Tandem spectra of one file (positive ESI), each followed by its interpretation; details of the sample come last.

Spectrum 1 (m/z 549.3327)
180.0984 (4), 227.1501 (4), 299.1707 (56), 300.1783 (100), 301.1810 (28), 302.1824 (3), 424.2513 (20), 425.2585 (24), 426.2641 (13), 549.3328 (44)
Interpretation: Tentative composition C32H43N4O4+. The selected precursor is its M+2 isotope peak. (p = 0.59). Elutes at 200 s.

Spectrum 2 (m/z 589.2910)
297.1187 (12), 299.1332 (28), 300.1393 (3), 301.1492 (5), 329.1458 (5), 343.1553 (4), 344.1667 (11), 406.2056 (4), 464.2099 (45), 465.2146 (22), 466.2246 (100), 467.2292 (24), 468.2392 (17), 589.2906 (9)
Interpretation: Likely formula C33H38N4O6 ([M+H]+, ion C33H39N4O6+). Likely class: Tetrapyrroles and derivatives. The selected precursor is its M+2 isotope peak. (p = 0.82). Elutes at 200 s.

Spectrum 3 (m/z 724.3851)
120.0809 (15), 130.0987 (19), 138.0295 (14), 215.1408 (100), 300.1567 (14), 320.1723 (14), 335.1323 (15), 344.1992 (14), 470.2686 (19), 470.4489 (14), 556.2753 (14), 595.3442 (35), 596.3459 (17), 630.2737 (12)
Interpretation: Precursor loses C5H7NO3 to 595.3442. Small ions: 120.0809 C8H10N+. Commonly read as 120.0809 (phenylalanine immonium), though other structures fit. Elutes at 201 s.

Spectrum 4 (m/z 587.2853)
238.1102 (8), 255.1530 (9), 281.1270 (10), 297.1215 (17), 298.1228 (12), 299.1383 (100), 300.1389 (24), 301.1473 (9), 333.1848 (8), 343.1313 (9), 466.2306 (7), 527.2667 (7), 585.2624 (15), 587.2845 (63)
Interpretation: Tentative composition C33H39N4O6+. Likely class: Tetrapyrroles and derivatives. (p = 0.80). Elutes at 236 s.
Annotated peaks: 255.1530 = C9H23N2O6+; 281.1270 = C17H17N2O2+; 297.1215 = C17H17N2O3+; 298.1228 = C21H16NO+; 299.1383 = C17H19N2O3+; 301.1473 = C12H21N4O5+; 333.1848 = C23H25O2+; 343.1313 = C23H19O3+; 466.2306 = C26H32N3O5+; 527.2667 = C31H35N4O4+ (loss of C2H4O2); 587.2845 = C33H39N4O6+ (precursor)
Structure candidates for C33H38N4O6 [M+H]+, most likely first: CC=C1C(=Cc2[nH]c(C=c3[nH]c(=CC4=NC(=O)C(CC)=C4C)c(C)c3CCC(=O)O)c(CCC(=O)O)c2C)N=C(O)C1C, p=21%; C=Cc1c(CC2=NC(=O)C(CCC(=O)O)=C2C)[nH]c(Cc2[nH]c(CC3=NC(=O)C(CCC(=O)O)=C3C)c(C)c2CC)c1C, p=6%; other, p=73%

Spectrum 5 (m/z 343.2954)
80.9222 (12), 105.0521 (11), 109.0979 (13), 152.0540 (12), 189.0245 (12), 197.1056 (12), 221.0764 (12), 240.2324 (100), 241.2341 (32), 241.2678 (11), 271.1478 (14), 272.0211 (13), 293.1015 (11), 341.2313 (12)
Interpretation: Tentative composition C19H39N2O3+. Much of the strong signal is not assigned to this ion. Elutes at 246 s.

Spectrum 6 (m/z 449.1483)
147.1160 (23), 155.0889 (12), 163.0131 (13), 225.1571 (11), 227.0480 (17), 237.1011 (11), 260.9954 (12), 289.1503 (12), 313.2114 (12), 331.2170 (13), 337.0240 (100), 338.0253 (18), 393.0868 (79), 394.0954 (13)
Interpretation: Precursor loses C4H8 to 393.0868. Small ions: 147.1160 C11H15+. Elutes at 249 s.

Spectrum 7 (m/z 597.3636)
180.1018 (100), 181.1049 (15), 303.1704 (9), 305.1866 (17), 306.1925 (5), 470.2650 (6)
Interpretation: Tentatively Stercobilinogen, CCC1C(=O)NC(Cc2[nH]c(Cc3[nH]c(CC4NC(=O)C(C)C4CC)c(C)c3CCC(=O)O)c(CCC(=O)O)c2C)C1C (C33H48N4O6, [M+H]+). Likely class: Tetrapyrroles and derivatives. (p = 0.69). Elutes at 266 s.
Annotated peaks: 180.1018 = C10H14NO2+; 303.1704 = C17H23N2O3+
Structure candidates for C33H48N4O6 [M+H]+, most likely first: Stercobilinogen, CCC1C(=O)NC(Cc2[nH]c(Cc3[nH]c(CC4NC(=O)C(C)C4CC)c(C)c3CCC(=O)O)c(CCC(=O)O)c2C)C1C, p=69%; other, p=31%

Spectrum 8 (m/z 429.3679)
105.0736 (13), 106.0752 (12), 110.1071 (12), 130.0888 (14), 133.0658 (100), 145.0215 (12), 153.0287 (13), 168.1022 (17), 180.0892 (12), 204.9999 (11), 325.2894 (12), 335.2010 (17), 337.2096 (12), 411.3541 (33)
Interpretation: Ion formula C24H49N2O4+; adduct and structure open. This scan alone may not settle the call. Much of the strong signal is not assigned to this ion. Elutes at 276 s.

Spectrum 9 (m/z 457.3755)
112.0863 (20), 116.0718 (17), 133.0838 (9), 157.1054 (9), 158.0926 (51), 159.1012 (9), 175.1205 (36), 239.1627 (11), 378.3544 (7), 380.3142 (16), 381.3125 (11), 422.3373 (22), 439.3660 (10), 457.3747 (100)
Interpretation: Tentative composition C24H49N4O4+. Likely class: Carboxylic acids and derivatives. (p = 0.55). Elutes at 281 s.
Annotated peaks: 112.0863 = C5H10N3+; 158.0926 = C6H12N3O2+; 159.1012 = C8H15O3+; 239.1627 = C14H23O3+; 380.3142 = C23H42NO3+ (loss of CH7N3O); 381.3125 = C22H41N2O3+ (loss of C2H8N2O); 422.3373 = C24H44N3O3+ (loss of H2O + NH3); 439.3660 = C24H47N4O3+ (loss of H2O); 457.3747 = C24H49N4O4+ (precursor)

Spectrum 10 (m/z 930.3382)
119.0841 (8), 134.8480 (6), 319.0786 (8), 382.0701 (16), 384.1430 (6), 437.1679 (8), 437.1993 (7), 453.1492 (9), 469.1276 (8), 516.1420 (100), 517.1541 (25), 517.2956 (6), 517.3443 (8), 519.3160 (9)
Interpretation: No confident match or formula. Elutes at 329 s.

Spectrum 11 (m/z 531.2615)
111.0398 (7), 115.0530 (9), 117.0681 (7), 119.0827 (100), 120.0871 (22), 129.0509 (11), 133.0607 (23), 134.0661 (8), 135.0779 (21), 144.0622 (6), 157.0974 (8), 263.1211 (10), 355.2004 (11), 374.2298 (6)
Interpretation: Not annotated. Elutes at 336 s.

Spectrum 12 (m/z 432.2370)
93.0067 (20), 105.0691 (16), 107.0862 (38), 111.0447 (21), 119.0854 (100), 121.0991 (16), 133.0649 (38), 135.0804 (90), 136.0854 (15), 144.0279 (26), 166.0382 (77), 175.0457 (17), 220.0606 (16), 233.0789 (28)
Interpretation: Tentative composition C24H34NO6+. (p = 0.80). Elutes at 342 s.
Annotated peaks: 105.0691 = C8H9+; 107.0862 = C8H11+; 111.0447 = C6H7O2+; 119.0854 = C9H11+; 133.0649 = C9H9O+; 135.0804 = C9H11O+; 144.0279 = C5H6NO4+; 220.0606 = C11H10NO4+; 233.0789 = C13H13O4+

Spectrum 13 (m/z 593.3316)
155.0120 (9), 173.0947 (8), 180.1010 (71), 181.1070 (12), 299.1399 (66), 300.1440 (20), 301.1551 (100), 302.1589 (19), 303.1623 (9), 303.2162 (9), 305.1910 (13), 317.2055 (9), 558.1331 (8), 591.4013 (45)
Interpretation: Likely formula C33H44N4O6 ([M+H]+, ion C33H45N4O6+). Likely class: Tetrapyrroles and derivatives. (p = 0.73). Elutes at 405 s.
Annotated peaks: 173.0947 = C12H13O+; 180.1010 = C10H14NO2+; 301.1551 = C17H21N2O3+; 305.1910 = C22H25O+; 317.2055 = C15H29N2O5+
Structure candidates for C33H44N4O6 [M+H]+, most likely first: Urobilinogen, CCC1=C(C)C(Cc2[nH]c(Cc3[nH]c(CC4NC(=O)C(C)=C4CC)c(C)c3CCC(=O)O)c(CCC(=O)O)c2C)NC1=O, p=30%; CCC1=C(C)C(Cc2[nH]c(Cc3[nH]c(C=C4NC(=O)C(C)C4CC)c(C)c3CCC(O)O)c(CCC(=O)O)c2C)=NC1=O, p=4%; CCC1=C(C)C(Cc2[nH]c(Cc3[nH]c(C=C4NC(O)C(C)C4CC)c(C)c3CCC(=O)O)c(CCC(=O)O)c2C)=NC1=O, p=4%; C=CC1=C(C)C(Cc2[nH]c(Cc3[nH]c(C=C4NC(=O)C(C)C4CC)c(C)c3CCC(O)O)c(CCC(=O)O)c2C)NC1=O, p=3%; CCC1=C(C)C(Cc2[nH]c(Cc3[nH]c(CC4NC(=O)C(C)C4CC)c(C)c3CCC(=O)O)c(CCC(=O)O)c2C)=NC1=O, p=3%; other, p=56%

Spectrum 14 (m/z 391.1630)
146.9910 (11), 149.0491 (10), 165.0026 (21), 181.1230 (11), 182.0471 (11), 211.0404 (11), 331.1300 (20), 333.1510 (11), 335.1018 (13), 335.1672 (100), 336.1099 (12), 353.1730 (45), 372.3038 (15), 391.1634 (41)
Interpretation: Precursor loses C4H8 to 335.1018. Elutes at 427 s.

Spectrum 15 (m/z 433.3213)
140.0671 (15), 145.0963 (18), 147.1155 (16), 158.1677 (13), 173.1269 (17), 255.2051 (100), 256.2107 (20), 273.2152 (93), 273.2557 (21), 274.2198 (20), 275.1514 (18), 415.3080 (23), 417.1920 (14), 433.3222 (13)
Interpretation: Precursor loses H2O to 415.3080. Small ions: 145.0963 C6H13N2O2+. Elutes at 438 s.

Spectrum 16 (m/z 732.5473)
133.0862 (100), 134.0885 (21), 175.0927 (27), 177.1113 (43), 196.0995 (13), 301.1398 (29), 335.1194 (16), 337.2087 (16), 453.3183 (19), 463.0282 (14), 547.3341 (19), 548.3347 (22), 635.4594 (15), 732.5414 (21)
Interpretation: Likely formula C36H74O13 ([M+NH4]+, ion C36H78NO13+). Elutes at 441 s.

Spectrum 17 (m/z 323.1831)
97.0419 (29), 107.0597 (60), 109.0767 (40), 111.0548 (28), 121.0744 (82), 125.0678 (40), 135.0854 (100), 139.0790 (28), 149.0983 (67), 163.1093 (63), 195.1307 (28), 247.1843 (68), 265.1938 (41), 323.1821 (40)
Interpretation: Small ions: 111.0548 C5H7N2O+, 109.0767 C6H9N2+, 107.0597 C6H7N2+. Elutes at 458 s.

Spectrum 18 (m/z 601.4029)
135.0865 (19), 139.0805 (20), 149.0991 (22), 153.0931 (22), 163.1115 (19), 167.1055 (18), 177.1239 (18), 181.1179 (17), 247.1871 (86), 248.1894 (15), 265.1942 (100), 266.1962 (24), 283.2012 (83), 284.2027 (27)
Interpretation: No confident match or formula. Elutes at 460 s.

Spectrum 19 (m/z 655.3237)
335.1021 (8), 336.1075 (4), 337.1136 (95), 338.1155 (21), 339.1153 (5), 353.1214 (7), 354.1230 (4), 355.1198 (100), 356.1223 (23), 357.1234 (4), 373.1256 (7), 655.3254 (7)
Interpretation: Formula candidates: C35H47N2O10+ 0.32. Elutes at 463 s.

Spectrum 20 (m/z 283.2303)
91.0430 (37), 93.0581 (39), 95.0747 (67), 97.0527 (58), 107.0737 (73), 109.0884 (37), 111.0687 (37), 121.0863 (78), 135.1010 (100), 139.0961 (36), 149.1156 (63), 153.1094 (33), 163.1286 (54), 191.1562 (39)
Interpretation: No annotation. Elutes at 477 s.

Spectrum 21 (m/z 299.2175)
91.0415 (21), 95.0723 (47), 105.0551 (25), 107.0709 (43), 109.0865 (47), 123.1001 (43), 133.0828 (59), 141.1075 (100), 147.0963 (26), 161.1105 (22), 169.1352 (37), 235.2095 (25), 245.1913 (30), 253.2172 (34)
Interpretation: Small ions: 105.0551 C4H9O3+. Elutes at 483 s.

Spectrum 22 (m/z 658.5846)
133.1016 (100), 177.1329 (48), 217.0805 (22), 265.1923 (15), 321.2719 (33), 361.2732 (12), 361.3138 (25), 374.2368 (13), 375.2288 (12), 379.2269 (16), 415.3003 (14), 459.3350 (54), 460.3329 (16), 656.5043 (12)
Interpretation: Small ions: 133.1016 C10H13+. Elutes at 490 s.

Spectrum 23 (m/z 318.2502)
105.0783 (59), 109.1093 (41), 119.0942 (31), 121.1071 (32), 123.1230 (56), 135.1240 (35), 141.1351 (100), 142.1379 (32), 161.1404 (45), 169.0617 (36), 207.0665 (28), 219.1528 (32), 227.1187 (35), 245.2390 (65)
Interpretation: Small ions: 161.1404 C6H17N4O+. Elutes at 493 s.

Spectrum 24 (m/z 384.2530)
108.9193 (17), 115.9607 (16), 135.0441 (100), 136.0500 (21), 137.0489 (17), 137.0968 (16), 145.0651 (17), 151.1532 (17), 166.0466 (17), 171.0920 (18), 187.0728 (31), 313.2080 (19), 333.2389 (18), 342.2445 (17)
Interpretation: [M+H]+ of C24H33NO3; a weak lead is guineensine, CC(C)CNC(=O)C=CC=CCCCCCCC=Cc1ccc2c(c1)OCO2 or something close to it. Much of the strong signal is not assigned to this ion. Elutes at 509 s.

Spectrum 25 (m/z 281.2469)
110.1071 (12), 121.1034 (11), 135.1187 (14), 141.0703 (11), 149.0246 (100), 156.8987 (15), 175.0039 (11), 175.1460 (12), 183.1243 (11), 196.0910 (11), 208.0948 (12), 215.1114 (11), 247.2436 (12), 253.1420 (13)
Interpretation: Tentative composition C18H33O2+. Much of the strong signal is not assigned to this ion. Elutes at 519 s.

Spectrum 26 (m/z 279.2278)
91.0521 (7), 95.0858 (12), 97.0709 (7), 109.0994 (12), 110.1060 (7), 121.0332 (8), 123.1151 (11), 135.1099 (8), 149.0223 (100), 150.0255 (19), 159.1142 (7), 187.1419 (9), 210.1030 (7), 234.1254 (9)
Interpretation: No confident match or formula. Elutes at 520 s.

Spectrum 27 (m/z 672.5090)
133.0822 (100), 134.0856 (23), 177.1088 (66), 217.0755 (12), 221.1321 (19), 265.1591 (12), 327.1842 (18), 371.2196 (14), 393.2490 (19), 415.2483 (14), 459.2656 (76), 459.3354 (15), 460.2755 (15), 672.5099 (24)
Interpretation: Unassigned. Elutes at 531 s.

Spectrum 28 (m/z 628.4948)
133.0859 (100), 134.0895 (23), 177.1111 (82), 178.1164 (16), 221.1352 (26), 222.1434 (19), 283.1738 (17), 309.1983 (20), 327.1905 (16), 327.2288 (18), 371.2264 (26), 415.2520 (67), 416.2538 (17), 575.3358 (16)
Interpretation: Tentative composition C32H70NO10+. (p = 0.56). Elutes at 534 s.
Annotated peaks: 133.0859 = C6H13O3+; 177.1111 = C8H17O4+; 283.1738 = C12H27O7+; 327.2288 = C22H31O2+; 371.2264 = C16H35O9+; 415.2520 = C18H39O10+
Structure candidates for C32H66O10 [M+NH4]+, most likely first: CCCCCCCCCCCCCCOCCOCCOCCOCCOCCOCCOCCOCCOCCO, p=43%; other, p=57%

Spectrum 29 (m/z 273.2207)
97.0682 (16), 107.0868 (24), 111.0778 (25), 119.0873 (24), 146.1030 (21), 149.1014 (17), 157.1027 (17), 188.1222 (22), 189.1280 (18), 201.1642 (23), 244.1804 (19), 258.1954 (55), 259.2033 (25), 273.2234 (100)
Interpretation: Unknown. Elutes at 553 s.

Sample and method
Sample origin: Homo sapiens
MS platform: maXis
Preparation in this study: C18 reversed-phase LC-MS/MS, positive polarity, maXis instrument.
Clinical group: inflammatory bowel disease
Method: C18 LC-MS/MS, positive mode, maXis
Material: stool
Dataset: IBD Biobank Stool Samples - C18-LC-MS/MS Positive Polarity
